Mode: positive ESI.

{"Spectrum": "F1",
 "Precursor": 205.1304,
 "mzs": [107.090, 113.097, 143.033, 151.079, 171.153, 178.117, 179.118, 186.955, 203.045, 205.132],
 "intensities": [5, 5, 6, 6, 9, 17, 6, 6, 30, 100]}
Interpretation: The ion is C10H18N2NaO+. This scan alone may not settle the call. It comes off at 3.3 min.

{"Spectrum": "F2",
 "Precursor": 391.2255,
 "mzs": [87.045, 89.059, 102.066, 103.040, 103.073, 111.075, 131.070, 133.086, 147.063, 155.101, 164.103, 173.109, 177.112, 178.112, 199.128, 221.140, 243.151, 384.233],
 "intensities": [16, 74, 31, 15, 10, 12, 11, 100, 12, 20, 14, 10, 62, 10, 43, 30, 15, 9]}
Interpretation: Probably not a sample metabolite as such: magnesium adduct ion, MgC14H36N2O7Na+. It comes off at 3.3 min.

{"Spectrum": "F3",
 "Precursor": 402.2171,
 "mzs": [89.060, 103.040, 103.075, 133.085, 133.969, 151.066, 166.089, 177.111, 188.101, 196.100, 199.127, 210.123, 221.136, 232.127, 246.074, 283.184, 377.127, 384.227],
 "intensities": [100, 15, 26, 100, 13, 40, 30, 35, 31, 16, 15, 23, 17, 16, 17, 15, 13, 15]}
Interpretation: Small ions: 89.060 C4H9O2+. Formula: undetermined. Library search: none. It comes off at 3.3 min.

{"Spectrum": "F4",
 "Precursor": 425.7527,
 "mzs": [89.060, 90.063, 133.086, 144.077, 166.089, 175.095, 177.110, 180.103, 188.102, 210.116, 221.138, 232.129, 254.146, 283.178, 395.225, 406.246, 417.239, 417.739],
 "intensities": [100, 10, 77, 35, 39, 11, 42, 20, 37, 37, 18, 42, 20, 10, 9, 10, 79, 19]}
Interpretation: Small ions: 133.086 C6H13O3+, 89.060 C4H9O2+. Formula: undetermined. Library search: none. It comes off at 3.3 min.

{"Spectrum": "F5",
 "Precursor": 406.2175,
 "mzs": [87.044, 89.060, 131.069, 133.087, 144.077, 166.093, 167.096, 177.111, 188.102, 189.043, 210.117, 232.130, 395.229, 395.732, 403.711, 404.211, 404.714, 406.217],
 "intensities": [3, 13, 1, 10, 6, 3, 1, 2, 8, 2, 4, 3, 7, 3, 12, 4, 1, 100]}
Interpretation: Probably not a sample metabolite as such: magnesium adduct ion, MgC16H35N4O4Cl+. It comes off at 3.2 min.

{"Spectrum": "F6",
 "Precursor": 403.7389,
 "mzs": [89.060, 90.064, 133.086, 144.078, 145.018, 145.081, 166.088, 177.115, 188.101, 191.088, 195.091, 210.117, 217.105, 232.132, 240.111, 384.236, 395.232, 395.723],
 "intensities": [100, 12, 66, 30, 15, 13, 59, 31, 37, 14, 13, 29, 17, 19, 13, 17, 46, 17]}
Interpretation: Small ions: 133.086 C6H13O3+, 89.060 C4H9O2+. Formula: undetermined. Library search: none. It comes off at 3.3 min.

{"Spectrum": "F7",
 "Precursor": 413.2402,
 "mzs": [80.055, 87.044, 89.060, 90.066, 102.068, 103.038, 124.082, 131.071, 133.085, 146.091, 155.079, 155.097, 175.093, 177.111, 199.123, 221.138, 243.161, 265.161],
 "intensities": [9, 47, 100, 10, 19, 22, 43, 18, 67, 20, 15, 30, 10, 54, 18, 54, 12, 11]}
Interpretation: Probably not a sample metabolite as such: magnesium adduct ion, MgC15H39N3O6S+. It comes off at 3.3 min.

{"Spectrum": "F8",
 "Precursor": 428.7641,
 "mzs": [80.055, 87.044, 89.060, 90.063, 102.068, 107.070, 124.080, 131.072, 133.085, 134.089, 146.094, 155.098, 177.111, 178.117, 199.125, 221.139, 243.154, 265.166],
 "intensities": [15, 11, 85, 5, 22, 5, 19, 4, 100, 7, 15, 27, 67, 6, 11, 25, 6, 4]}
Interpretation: Small ions: 89.060 C4H9O2+, 87.044 C4H7O2+. Formula: undetermined. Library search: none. It comes off at 3.3 min.

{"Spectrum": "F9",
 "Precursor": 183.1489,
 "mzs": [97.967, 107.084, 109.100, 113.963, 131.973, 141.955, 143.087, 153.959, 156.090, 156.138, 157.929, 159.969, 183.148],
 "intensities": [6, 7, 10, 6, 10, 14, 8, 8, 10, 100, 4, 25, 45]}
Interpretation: Ion C10H19N2O+, likely [M+H]+ of C10H18N2O; structure open. It comes off at 3.3 min.
Assigned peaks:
  183.148: precursor
  156.138: C9H18NO+ (loss of HCN)
  109.100: C8H13+ (loss of C2H6N2O)
  107.084: C8H11+ (loss of C2H8N2O)

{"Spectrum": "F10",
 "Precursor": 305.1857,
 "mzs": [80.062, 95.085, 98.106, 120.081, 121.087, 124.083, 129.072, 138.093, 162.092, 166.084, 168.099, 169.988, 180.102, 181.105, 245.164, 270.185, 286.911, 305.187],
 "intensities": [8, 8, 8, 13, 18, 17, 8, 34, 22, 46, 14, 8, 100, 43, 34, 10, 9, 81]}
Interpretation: Ion C17H25N2O3+, likely [M+H]+ of C17H24N2O3; structure open. It comes off at 3.3 min.

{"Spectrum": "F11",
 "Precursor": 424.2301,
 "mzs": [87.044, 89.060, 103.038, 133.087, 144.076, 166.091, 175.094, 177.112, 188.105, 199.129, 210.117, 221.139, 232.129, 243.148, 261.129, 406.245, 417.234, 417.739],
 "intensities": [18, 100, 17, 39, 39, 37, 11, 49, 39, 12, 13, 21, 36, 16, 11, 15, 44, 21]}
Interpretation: Small ions: 144.076 C5H10N3O2+, 89.060 C4H9O2+, 87.044 C4H7O2+. Formula: undetermined. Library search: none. It comes off at 3.3 min.

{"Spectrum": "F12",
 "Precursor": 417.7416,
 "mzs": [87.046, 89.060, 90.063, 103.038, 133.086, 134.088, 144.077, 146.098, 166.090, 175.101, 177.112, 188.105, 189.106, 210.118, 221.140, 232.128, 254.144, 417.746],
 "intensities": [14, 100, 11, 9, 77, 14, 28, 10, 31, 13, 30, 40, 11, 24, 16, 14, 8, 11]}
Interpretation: Small ions: 133.086 C6H13O3+, 103.038 C4H7O3+, 89.060 C4H9O2+. Formula: undetermined. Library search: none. It comes off at 3.3 min.

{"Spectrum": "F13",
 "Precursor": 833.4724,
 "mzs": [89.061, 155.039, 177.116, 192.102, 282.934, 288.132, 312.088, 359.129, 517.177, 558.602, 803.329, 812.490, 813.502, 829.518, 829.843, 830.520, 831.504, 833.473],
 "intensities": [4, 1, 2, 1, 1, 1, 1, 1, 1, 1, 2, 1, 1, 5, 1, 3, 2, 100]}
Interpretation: Tentative composition C36H74NaO19+. Another ion of the same compound would help confirm this. It comes off at 3.3 min.

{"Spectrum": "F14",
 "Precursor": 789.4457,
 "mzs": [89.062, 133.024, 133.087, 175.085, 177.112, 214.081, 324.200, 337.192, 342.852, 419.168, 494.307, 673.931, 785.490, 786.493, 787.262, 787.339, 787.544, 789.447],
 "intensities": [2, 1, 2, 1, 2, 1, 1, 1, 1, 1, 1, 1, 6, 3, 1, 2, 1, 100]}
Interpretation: Small ions: 133.087 C6H13O3+. Formula: undetermined. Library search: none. It comes off at 3.3 min.

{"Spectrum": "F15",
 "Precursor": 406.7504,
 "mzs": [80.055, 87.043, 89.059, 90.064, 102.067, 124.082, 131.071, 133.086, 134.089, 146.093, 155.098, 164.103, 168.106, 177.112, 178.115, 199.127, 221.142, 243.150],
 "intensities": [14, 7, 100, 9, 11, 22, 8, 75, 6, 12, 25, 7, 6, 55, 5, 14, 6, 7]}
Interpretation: Small ions: 131.071 C6H11O3+, 89.059 C4H9O2+, 87.043 C4H7O2+. Formula: undetermined. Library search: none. It comes off at 3.3 min.

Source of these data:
Sample origin: Homo sapiens
Mass spectrometer: maXis
Study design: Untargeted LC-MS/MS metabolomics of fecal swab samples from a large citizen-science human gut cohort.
Material: feces
Clinical group: unhealthy (not otherwise specified)
Extract: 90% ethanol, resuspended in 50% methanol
Study: AmericanGut3K dataset
Keywords: Fecal
Repository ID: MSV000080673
